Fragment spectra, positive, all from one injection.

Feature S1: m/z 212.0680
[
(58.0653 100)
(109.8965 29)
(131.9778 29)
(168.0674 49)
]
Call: Composition C8H15KNO3+; not identified further. This ion alone may not settle the call. The spectrum may be mixed. Retention 7.1 min. Collision energy 50.

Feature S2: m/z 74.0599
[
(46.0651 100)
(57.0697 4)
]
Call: Mass differences fit CO to 46.0651. Likely formula C3H7NO ([M+H]+, ion C3H8NO+). Confidence 0.98. The spectrum may be mixed. Retention 7.1 min. Collision energy 50.
Possible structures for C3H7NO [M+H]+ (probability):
- Dimethylformamide, CN(C)C=O (0.49)
- N-Methylacetamide, CNC(C)=O (0.11)
- none of these (0.40)

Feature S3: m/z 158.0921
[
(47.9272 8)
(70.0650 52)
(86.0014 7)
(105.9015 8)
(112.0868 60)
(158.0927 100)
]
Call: Mass differences fit CH2O2 to 112.0868. Likely formula C6H11N3O2 ([M+H]+, ion C6H12N3O2+). Confidence 0.88. Retention 7.1 min. Collision energy 50.

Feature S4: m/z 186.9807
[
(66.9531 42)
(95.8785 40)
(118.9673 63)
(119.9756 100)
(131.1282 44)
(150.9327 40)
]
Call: Reads as inorganic or metal-containing ion. Confidence 0.65. The spectrum may be mixed. Retention 7.1 min. Collision energy 50.

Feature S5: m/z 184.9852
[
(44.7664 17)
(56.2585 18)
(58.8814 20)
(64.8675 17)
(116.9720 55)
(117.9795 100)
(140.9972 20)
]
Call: Reads as inorganic or metal-containing ion. This scan alone may not settle the call. Confidence 0.78. Retention 7.1 min. Collision energy 50.

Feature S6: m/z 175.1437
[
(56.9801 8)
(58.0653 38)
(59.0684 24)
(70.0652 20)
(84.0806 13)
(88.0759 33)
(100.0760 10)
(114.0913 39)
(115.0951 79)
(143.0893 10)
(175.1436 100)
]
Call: Composition C8H19N2O2+; not identified further. Confidence 0.99. The spectrum may be mixed. Retention 7.1 min. Collision energy 50.
Possible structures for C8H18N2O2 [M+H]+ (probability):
- 2-[4-(2-hydroxyethyl)piperazin-1-yl]ethanol, OCCN1CCN(CCO)CC1 (0.30)
- 1,7-dioxa-4,10-diazacyclododecane, C1COCCNCCOCCN1 (0.05)
- none of these (0.65)

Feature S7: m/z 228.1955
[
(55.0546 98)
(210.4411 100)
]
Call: Composition C13H26NO2+; not identified further. This scan alone may not settle the call. The spectrum may be mixed. Retention 7.1 min. Collision energy 50.

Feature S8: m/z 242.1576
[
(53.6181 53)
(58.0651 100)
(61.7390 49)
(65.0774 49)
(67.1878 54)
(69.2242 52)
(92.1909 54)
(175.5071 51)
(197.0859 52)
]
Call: Composition C12H21N2O3+; not identified further. The selected precursor is its M+1 isotope peak. Retention 7.1 min. Collision energy 50.

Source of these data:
Organism: Homo sapiens (uninfected)
Acquired on: Thermo Orbitrap Exploris 240
Health: uninfected
Material: red blood cells
Time: 8 h
Treatment: vehicle (DMSO)
This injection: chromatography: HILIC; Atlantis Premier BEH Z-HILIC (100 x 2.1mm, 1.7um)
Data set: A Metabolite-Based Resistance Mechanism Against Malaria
